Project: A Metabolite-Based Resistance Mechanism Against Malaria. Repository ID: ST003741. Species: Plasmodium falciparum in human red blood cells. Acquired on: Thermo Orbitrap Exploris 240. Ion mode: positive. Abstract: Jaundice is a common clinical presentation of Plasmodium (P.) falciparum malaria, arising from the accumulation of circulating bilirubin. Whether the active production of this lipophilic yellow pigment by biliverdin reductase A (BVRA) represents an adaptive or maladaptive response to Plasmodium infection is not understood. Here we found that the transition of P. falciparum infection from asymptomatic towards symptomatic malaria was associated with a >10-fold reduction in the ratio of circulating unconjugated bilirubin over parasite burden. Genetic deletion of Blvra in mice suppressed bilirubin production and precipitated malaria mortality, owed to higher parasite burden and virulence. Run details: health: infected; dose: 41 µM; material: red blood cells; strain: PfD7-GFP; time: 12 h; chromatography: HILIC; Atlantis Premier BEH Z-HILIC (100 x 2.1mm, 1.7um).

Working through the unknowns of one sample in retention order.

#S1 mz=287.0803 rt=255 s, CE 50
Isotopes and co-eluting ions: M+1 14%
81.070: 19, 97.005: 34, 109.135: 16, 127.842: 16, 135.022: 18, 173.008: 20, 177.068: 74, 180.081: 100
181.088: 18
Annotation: Ion formula probably C9H21O6P2+. A better scan would help confirm this. Much of the strong signal is not assigned to this ion.

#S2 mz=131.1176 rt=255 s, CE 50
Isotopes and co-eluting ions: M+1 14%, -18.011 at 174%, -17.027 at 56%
47.985: 15, 86.060: 24 [C4H8NO+ (C2H7N lost)], 131.118: 100 [precursor]
Annotation: Ion C6H15N2O+, likely [M+H]+ of C6H14N2O; structure open. A better scan would help confirm this. Confidence 0.84.

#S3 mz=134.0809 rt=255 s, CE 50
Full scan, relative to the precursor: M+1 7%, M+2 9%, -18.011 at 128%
56.049: 42 [C3H6N+ (C2H6O3 lost)], 60.081: 19 [C3H10N+ (C2H2O3 lost)], 72.003: 12, 72.081: 21 [C4H10N+ (CH2O3 lost)], 74.060: 100 [C3H8NO+ (C2H4O2 lost)]
Annotation: Composition C5H12NO3+; not identified further. Class: Carboxylic acids and derivatives. A better scan would help confirm this. Confidence 0.98.
